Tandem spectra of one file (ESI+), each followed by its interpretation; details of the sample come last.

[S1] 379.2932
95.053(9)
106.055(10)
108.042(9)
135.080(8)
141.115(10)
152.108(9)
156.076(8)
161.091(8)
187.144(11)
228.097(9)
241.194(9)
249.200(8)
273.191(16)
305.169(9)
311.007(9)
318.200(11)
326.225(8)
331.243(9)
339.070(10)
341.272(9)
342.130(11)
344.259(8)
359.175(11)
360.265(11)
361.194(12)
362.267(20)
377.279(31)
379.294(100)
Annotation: Tentative composition C22H39N2O3+. A better scan would help confirm this. Observed at 5.0 min.

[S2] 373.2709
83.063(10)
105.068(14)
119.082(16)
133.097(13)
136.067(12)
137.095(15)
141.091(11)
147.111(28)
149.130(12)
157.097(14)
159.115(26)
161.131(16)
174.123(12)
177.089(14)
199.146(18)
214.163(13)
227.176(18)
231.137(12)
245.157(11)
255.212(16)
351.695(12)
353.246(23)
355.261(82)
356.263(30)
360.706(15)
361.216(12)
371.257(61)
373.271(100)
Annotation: Tentative composition C24H37O3+. Observed at 4.9 min.

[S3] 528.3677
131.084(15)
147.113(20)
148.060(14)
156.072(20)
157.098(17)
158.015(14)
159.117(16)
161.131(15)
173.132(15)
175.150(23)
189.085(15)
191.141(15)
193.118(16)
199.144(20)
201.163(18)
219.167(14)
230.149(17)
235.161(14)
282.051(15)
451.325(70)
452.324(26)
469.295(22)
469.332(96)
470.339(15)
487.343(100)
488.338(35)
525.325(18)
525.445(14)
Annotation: Tentative composition C32H50NO5+. A better scan would help confirm this. Observed at 5.0 min.

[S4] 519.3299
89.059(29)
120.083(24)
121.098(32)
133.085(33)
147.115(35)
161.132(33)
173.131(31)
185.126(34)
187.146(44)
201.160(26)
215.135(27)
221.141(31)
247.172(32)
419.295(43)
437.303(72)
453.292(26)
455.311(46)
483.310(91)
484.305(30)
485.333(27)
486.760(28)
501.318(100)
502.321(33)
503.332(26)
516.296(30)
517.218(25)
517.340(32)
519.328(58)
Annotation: Mass differences fit H2O to 501.318, CH2O2 + H2O to 455.311. Fragments with one fitting formula: 173.131 C13H17+, 161.132 C12H17+, 89.059 C4H9O2+. Observed at 4.7 min.

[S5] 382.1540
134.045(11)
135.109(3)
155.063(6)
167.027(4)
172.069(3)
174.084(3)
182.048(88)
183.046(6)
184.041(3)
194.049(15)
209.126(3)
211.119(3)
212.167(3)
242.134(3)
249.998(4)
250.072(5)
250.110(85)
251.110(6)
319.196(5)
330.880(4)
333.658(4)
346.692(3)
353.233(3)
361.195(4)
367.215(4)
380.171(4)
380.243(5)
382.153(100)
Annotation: Likely CSc1nc(NCC=C(C)C)c2ncn(C3OC(CO)C(O)C3O)c2n1 (C16H23N5O4S, [M+H]+). Estimated probability 0.74. Observed at 4.6 min.
Peaks: 155.063: C7H11N2S+ | 183.046: C9H11O2S+ | 250.110: C11H16N5S+ from *n1cnc2c(NCC=C(C)C)nc(SC)nc21 | 382.153: C16H24N5O4S+ precursor
Chance of each structure for C16H23N5O4S [M+H]+: CSc1nc(NCC=C(C)C)c2ncn(C3OC(CO)C(O)C3O)c2n1: 0.74 | none of these: 0.26

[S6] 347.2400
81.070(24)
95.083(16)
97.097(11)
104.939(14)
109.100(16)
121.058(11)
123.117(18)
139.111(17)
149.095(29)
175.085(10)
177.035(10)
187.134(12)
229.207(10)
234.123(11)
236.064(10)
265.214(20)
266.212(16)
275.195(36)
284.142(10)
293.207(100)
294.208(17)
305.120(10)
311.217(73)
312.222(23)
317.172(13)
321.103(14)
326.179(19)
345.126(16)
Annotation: Tentative composition C18H35O6+. Estimated probability 0.54. Observed at 4.7 min.
Peaks: 81.070: C6H9+ | 109.100: C8H13+ | 123.117: C9H15+ | 139.111: C9H15O+ | 149.095: C10H13O+ | 265.214: C17H29O2+ (CH6O4 lost) | 293.207: C18H29O3+ (3 H2O lost) | 311.217: C18H31O4+ (2 H2O lost)
Chance of each structure for C18H34O6 [M+H]+: Phloionic acid, O=C(O)CCCCCCCC(O)C(O)CCCCCCCC(=O)O: 0.39 | none of these: 0.61

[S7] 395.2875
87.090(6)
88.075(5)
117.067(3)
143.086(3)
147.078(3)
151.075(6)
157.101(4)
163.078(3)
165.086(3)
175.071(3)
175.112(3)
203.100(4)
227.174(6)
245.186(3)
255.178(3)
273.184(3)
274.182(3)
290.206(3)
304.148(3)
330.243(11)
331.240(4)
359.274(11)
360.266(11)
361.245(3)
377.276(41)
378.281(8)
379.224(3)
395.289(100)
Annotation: Likely formula C22H38N2O4 ([M+H]+, ion C22H39N2O4+). A better scan would help confirm this. Estimated probability 0.74. Observed at 4.9 min.
Peaks: 87.090: C4H11N2+ | 88.075: C4H10NO+ | 147.078: C10H11O+ | 151.075: C9H11O2+ | 157.101: C12H13+ | 165.086: C5H13N2O4+ | 175.071: C6H11N2O4+ | 203.100: C8H15N2O4+ | 227.174: C12H23N2O2+ | 245.186: C12H25N2O3+ | 361.245: C21H33N2O3+ (CH6O lost) | 377.276: C22H37N2O3+ (H2O lost) | 395.289: C22H39N2O4+ precursor

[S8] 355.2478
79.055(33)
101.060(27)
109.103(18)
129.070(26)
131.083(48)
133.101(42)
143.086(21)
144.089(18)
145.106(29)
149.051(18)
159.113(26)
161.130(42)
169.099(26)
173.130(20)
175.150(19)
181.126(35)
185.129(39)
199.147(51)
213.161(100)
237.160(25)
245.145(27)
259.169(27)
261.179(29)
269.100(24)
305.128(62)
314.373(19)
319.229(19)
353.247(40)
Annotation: Fragments with one fitting formula: 145.106 C5H13N4O+, 133.101 C10H13+, 129.070 C10H9+, 101.060 C5H9O2+. Observed at 4.8 min.

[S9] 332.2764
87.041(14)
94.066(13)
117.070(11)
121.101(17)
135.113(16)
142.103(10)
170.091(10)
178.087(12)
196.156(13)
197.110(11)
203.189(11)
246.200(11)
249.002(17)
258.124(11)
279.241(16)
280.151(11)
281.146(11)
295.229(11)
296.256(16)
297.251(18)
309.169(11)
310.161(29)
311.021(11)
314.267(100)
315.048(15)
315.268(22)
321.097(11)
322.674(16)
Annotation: Tentative composition C18H38NO4+. A better scan would help confirm this. Observed at 5.1 min.

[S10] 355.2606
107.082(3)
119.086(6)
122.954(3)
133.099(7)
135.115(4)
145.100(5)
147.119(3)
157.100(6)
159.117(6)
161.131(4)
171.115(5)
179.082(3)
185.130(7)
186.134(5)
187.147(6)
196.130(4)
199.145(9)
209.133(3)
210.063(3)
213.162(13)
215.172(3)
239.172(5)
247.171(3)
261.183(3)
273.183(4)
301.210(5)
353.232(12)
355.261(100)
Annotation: Tentative composition C24H35O2+. Possibly formed in the source. Observed at 4.8 min.

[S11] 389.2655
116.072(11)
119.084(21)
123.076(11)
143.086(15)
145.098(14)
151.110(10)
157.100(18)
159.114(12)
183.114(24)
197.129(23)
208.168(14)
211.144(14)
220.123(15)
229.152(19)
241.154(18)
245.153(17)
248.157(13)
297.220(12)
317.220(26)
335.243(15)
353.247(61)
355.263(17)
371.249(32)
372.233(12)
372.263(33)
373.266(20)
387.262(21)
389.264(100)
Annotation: Composition C24H37O4+; not identified further. A better scan would help confirm this. Observed at 4.9 min.

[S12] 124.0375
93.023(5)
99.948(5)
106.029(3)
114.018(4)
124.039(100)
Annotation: Reads as inorganic or metal-containing ion. A better scan would help confirm this. Estimated probability 0.74. Observed at 4.9 min.

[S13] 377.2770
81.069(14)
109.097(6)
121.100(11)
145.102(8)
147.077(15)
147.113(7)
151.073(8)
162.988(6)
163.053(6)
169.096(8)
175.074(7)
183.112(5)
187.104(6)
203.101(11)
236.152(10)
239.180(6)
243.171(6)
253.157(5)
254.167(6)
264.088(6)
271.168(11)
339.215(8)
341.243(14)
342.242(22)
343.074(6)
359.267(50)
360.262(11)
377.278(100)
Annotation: Tentative composition C22H37N2O3+. A better scan would help confirm this. Observed at 4.7 min.

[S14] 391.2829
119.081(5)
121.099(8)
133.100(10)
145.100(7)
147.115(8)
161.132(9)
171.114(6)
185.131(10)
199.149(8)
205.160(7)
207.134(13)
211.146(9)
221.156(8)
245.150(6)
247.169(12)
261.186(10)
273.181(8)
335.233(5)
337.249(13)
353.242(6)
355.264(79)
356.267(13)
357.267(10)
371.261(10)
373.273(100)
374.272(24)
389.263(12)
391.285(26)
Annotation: [M+H-H2O]+ of C24H40O5; a weak lead is cholic acid, CC(CCC(=O)O)C1CCC2C3C(O)CC4CC(O)CCC4(C)C3CC(O)C12C or something close to it. Observed at 4.9 min.

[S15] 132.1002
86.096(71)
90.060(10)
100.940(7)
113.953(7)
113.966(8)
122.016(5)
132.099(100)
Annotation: Likely formula C6H13NO2 ([M+H]+, ion C6H14NO2+). Likely class: Carboxylic acids and derivatives. Estimated probability 0.85. Observed at 4.7 min.
Peaks: 86.096: C5H12N+ (CH2O2 lost) | 132.099: C6H14NO2+ precursor
Chance of each structure for C6H13NO2 [M+H]+: Isoleucine, CCC(C)C(N)C(=O)O: 0.16 | Leucine, CC(C)CC(N)C(=O)O: 0.05 | none of these: 0.79

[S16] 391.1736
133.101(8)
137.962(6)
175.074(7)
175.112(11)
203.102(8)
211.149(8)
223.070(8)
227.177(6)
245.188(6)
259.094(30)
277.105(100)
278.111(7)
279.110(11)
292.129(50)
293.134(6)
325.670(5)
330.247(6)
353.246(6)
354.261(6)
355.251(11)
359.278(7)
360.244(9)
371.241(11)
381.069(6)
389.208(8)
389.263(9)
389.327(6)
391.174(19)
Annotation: Tentative composition C21H27O7+. Estimated probability 0.75. Observed at 5.0 min.
Peaks: 133.101: C10H13+ | 175.074: C11H11O2+ | 227.177: C17H23+ | 245.188: C17H25O+ | 259.094: C15H15O4+ | 277.105: C15H17O5+ | 292.129: C16H20O5+• | 391.174: C21H27O7+ precursor
Chance of each structure for C21H26O7 [M+H]+: Nudaphantin, C=C(C)C(=O)OC1CC2=CC(CC3(C)OC3C3OC(=O)C(=C)C13)OC2OCC: 0.22 | C=C1CC2OC(=O)C(COC)C2C(OC(=O)C(C)=CC)CC2(C)OC1=CC2=O: 0.04 | none of these: 0.74

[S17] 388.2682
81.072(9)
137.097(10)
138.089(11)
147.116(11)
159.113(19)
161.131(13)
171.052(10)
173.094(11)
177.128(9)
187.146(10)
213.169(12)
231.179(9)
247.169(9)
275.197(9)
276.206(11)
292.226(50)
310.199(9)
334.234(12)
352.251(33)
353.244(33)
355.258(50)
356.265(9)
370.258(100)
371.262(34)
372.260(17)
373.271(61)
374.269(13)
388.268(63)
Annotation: Tentative composition C20H38NO6+. A better scan would help confirm this. Estimated probability 0.67. Observed at 4.9 min.
Peaks: 138.089: C8H12NO+ | 147.116: C11H15+ | 161.131: C12H17+ | 171.052: C7H9NO4+• | 173.094: C12H13O+ | 187.146: C14H19+ | 275.197: C18H27O2+ | 276.206: C18H28O2+• | 292.226: C18H30NO2+ (C2H8O4 lost) | 310.199: C17H28NO4+ (C3H10O2 lost) | 334.234: C20H32NO3+ (3 H2O lost) | 370.258: C20H36NO5+ (H2O lost) | 388.268: C20H38NO6+ precursor

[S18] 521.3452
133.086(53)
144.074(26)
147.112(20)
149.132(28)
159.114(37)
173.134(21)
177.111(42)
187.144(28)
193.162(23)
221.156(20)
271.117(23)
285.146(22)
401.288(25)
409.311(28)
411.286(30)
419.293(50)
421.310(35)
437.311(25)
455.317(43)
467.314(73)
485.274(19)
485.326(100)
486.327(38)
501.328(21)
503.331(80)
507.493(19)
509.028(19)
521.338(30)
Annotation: Mass differences fit H2O to 503.331, 3 H2O to 467.314. Fragments with one fitting formula: 149.132 C11H17+, 144.074 C5H10N3O2+. Observed at 4.7 min.

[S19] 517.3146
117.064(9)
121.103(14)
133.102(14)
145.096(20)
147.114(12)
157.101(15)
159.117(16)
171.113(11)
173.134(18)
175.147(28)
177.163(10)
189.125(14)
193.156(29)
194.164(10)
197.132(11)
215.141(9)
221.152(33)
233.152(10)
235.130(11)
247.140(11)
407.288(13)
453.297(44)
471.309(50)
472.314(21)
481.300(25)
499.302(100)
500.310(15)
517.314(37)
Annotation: Likely formula C30H44O7 ([M+H]+, ion C30H45O7+). Estimated probability 0.88. Observed at 5.0 min.
Peaks: 147.114: C11H15+ | 157.101: C12H13+ | 159.117: C12H15+ | 175.147: C13H19+ | 177.163: C13H21+ | 189.125: C13H17O+ | 197.132: C15H17+ | 215.141: C15H19O+ | 221.152: C14H21O2+ | 233.152: C15H21O2+ | 235.130: C14H19O3+ | 453.297: C29H41O4+ (CH2O2 + H2O lost) | 471.309: C29H43O5+ (CH2O2 lost) | 499.302: C30H43O6+ (H2O lost) | 500.310: C30H44O6+•

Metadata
Sample origin: Mus musculus
Mass spectrometer: maXis
Preparation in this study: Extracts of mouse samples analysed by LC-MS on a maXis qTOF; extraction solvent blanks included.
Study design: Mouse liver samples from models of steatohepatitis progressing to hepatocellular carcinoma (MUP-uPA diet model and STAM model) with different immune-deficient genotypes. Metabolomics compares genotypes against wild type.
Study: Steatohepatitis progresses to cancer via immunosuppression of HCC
